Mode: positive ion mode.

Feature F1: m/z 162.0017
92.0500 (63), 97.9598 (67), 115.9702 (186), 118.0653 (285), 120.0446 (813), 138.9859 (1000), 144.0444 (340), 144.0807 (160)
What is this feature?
Likely inorganic or metal-containing ion. Eluted at 160 s.

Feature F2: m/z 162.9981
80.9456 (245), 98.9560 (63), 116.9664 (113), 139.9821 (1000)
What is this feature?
Likely inorganic or metal-containing ion. Eluted at 161 s.

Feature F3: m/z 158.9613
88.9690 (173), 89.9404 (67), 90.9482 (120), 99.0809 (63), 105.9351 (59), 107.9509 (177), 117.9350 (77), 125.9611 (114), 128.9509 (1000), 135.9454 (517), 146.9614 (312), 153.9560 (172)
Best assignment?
Likely inorganic or metal-containing ion. Eluted at 161 s.

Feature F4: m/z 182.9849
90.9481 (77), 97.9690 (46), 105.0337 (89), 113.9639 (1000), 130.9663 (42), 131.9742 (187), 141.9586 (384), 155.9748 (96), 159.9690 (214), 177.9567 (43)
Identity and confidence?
Likely inorganic or metal-containing ion. Eluted at 161 s.

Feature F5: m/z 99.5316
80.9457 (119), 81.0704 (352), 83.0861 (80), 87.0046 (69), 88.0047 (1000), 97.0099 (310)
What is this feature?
No formula scored well. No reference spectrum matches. Eluted at 162 s.

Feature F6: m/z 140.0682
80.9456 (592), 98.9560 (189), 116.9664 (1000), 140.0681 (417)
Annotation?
Likely inorganic or metal-containing ion. Eluted at 162 s.

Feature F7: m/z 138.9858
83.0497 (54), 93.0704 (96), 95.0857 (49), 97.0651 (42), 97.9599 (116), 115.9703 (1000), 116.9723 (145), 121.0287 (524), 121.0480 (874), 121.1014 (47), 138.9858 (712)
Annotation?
No formula scored well. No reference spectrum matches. Eluted at 162 s.

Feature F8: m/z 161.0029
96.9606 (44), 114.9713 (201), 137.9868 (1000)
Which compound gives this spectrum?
Likely inorganic or metal-containing ion. Eluted at 162 s.

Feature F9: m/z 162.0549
92.0496 (11) <C6H6N+>, 97.9594 (9), 115.9702 (23), 118.0653 (65) <C8H8N+>, 120.0446 (130) <C7H6NO+>, 138.9859 (135), 144.0444 (54) <C9H6NO+>, 144.0808 (38), 162.0549 (1000) <C9H8NO2+ precursor>
Best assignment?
Likely formula C9H7NO2 ([M+H]+, ion C9H8NO2+). Eluted at 163 s.

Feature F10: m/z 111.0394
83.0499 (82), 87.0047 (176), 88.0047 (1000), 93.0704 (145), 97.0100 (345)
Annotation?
No formula scored well. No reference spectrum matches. Eluted at 163 s.

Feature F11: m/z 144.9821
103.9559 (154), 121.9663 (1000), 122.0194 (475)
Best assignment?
Likely inorganic or metal-containing ion. Eluted at 163 s.

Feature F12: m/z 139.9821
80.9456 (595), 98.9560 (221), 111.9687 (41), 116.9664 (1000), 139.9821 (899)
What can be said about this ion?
Likely inorganic or metal-containing ion. Eluted at 164 s.

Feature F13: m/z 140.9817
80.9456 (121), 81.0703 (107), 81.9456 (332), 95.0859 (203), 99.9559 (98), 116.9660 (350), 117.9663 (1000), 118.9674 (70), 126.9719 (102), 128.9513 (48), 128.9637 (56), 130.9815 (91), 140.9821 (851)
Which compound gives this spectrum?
Likely inorganic or metal-containing ion. Eluted at 164 s.

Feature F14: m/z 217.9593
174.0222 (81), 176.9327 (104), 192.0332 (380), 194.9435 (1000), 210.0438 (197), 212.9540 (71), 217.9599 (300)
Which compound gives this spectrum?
Likely inorganic or metal-containing ion. A better scan would help confirm this. Eluted at 166 s.

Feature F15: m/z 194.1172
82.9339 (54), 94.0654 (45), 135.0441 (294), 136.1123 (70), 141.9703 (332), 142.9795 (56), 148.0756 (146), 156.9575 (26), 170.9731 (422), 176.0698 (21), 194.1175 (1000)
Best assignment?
Tentative composition C11H16NO2+. A better scan would help confirm this. Eluted at 166 s.

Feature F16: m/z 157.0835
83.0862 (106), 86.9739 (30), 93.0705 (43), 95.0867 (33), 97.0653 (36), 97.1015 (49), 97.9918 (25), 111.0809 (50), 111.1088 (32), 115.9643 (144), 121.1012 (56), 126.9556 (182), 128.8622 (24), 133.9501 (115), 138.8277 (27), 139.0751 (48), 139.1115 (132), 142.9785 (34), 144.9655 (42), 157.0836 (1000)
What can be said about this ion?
No formula scored well. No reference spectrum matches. Eluted at 167 s.

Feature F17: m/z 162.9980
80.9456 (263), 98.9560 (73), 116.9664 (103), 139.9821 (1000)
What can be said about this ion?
Likely inorganic or metal-containing ion. Eluted at 167 s.

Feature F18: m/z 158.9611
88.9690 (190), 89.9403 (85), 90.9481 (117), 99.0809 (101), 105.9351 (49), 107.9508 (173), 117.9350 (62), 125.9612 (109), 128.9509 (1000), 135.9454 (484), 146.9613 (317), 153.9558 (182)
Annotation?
Likely inorganic or metal-containing ion. Eluted at 167 s.

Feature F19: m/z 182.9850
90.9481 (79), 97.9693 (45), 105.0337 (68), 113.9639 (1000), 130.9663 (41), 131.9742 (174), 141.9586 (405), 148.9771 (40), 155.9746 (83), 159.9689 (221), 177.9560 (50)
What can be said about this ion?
Likely inorganic or metal-containing ion. Eluted at 167 s.

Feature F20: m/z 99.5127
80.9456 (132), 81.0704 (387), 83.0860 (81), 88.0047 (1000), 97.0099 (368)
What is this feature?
No formula scored well. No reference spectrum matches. Eluted at 167 s.

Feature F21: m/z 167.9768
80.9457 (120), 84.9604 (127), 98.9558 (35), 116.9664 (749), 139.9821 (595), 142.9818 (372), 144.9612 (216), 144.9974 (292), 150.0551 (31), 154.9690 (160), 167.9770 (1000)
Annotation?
Likely inorganic or metal-containing ion. Eluted at 168 s.

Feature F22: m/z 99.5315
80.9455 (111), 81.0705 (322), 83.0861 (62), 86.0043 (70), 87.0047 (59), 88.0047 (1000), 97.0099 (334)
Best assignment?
No formula scored well. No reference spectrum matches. Eluted at 168 s.

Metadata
Organism or sample type: Streptomyces albus
Mass spectrometer: Q Exactive
Preparation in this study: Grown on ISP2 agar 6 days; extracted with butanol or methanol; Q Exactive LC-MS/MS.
Strain: J1074
Medium: ISP2 agar
Time: 6 days
Project: Streptomyces albus J1074
Repository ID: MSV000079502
